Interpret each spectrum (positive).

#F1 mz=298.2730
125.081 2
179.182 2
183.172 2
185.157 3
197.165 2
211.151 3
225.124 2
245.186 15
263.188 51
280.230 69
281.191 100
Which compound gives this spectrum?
Composition C18H36NO2+; not identified further. A better scan would help confirm this. Much of the strong signal is not assigned to this ion. tR 6.9 min.

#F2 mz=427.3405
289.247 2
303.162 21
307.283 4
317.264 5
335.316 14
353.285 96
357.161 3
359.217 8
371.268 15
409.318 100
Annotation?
Ion formula probably C25H47O5+. A better scan would help confirm this. Much of the strong signal is not assigned to this ion. tR 6.9 min.

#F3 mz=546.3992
121.064 31 C8H9O+
131.070 3
133.086 100
135.080 2
147.080 13 C10H11O+
149.096 4 C10H13O+
163.111 4
165.091 44 C10H13O2+
167.106 3
177.112 22
191.107 4
193.122 3
209.117 21 C12H17O3+
221.139 3
247.205 46 C17H27O+
271.153 2
273.221 4 C19H29O+
291.231 73 C19H31O2+
315.179 4
335.258 6
359.205 3
403.232 16 C20H35O8+
517.130 3
518.129 2
529.374 4 C29H53O8+ loss of NH3
Identity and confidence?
[M+NH4]+ of C29H52O8; a weak lead is CCCCCCCCCc1ccc(OCCOCCOCCOCCOCCOCCOCCO)cc1 or something close to it. Confidence 0.51. tR 7.0 min.
Ranked candidates for C29H52O8 [M+NH4]+: CCCCCCCCCc1ccc(OCCOCCOCCOCCOCCOCCOCCO)cc1: 0.21 | CCCCCCC(C)(C)c1ccc(OCCOCCOCCOCCOCCOCCOCCO)cc1: 0.17 | none of these: 0.62

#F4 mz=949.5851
251.046 3
307.109 23 C16H20O4P+
363.171 100 C20H28O4P+
419.234 25 C24H36O4P+
475.296 2
What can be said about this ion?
Ion formula probably C56H87O8P2+. Confidence 0.68. tR 7.0 min.
Ranked candidates for C28H43O4P [2M+H]+: bis(2,4-ditert-butylphenyl) hydrogen phosphate, CC(C)(C)c1ccc(OP(=O)(O)Oc2ccc(C(C)(C)C)cc2C(C)(C)C)c(C(C)(C)C)c1: 0.30 | none of these: 0.70

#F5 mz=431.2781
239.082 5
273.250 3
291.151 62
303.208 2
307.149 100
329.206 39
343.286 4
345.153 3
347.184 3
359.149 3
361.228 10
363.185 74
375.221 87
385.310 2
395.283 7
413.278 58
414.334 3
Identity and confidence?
Composition C26H39O5+; not identified further. A better scan would help confirm this. Much of the strong signal is not assigned to this ion. tR 7.0 min.

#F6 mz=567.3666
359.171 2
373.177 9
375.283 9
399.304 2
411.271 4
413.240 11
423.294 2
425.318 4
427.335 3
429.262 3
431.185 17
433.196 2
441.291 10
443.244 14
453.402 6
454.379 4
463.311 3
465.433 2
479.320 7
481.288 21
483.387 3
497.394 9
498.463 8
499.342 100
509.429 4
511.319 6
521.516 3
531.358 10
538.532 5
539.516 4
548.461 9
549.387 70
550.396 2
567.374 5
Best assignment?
Composition C35H51O6+; not identified further. A better scan would help confirm this. Much of the strong signal is not assigned to this ion. tR 7.0 min.

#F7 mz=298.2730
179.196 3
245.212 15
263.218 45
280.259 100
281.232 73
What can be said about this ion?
Ion formula probably C18H36NO2+. A better scan would help confirm this. tR 7.1 min.

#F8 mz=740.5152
100.112 4 C6H14N+
200.164 4 C11H22NO2+
210.148 100 C12H20NO2+
228.159 43 C12H22NO3+
328.211 11
428.263 5 C22H38NO7+
455.310 15 C24H43N2O6+
555.363 35 C29H51N2O8+
682.462 11 C36H64N3O9+ loss of C2H6N2
740.517 11 C38H70N5O9+ (precursor)
Best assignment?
Ion formula probably C38H70N5O9+. This ion alone may not settle the call. Confidence 0.85. tR 7.1 min.

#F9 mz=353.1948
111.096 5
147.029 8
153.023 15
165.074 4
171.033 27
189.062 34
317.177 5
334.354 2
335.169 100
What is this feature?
Composition C19H29O6+; not identified further. A better scan would help confirm this. Much of the strong signal is not assigned to this ion. tR 7.1 min.

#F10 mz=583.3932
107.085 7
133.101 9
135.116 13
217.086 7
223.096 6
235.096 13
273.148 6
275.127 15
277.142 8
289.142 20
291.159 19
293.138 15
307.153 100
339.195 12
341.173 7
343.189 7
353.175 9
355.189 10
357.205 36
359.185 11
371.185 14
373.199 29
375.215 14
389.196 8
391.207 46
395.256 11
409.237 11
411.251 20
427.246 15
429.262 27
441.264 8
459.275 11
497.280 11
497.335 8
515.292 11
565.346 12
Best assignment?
By mass alone: 135.116 C10H15+, 133.101 C10H13+, 107.085 C8H11+. tR 7.1 min.

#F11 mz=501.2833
95.085 5 C7H11+
97.064 4
107.085 5 C8H11+
109.101 6 C8H13+
111.080 6 C7H11O+
121.100 4
123.080 8 C8H11O+
125.096 4 C8H13O+
133.101 29 C10H13+
135.117 8 C10H15+
147.080 100 C10H11O+
148.083 63
149.095 81 C10H13O+
153.090 5 C9H13O2+
181.124 3
181.136 3
194.216 3
221.077 5
277.143 9 C16H21O4+
289.144 7
335.292 4
345.169 3
345.203 4
357.208 6
359.183 8 C21H27O5+
377.195 13 C21H29O6+
413.264 5
427.342 6
483.307 6
What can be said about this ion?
C29H41O7+; most likely C29H40O7 as [M+H]+. No structure assigned. Confidence 0.74. tR 7.2 min.

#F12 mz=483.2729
133.046 6
147.056 5
153.037 6
171.055 17
255.154 3
301.147 7
317.127 4
319.169 4
335.149 100 C18H23O6+
415.237 3
427.146 2
447.255 3
465.310 15
Best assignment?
Ion formula probably C29H39O6+. This ion alone may not settle the call. Confidence 0.73. tR 7.2 min.

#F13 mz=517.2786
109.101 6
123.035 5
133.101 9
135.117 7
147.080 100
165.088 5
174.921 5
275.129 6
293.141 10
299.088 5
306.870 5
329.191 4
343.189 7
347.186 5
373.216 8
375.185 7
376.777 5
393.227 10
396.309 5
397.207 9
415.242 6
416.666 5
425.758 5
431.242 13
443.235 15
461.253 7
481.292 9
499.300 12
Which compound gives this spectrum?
By mass alone: 135.117 C10H15+, 133.101 C10H13+, 109.101 C8H13+. tR 7.2 min.

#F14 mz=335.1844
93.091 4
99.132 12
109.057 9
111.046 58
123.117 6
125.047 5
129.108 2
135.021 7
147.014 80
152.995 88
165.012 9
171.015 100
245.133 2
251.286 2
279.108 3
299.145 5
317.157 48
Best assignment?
Composition C19H27O5+; not identified further. This ion alone may not settle the call. Much of the strong signal is not assigned to this ion. tR 7.2 min.

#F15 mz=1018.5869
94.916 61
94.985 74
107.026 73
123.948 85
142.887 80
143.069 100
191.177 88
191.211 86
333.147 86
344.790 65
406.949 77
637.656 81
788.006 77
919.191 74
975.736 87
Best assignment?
Ion formula probably C58H84NO14+. This ion alone may not settle the call. tR 7.2 min.

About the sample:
Source given for the study: soil microbial community
Instrument: LTQ Orbitrap Velos Pro
Sample metadata: treatment: rewetting with water to 19% gravimetric water; time: 30 min after wet-up; material: arid grassland soil; method: LC-MS/MS positive mode, reversed-phase lipidomics
Study: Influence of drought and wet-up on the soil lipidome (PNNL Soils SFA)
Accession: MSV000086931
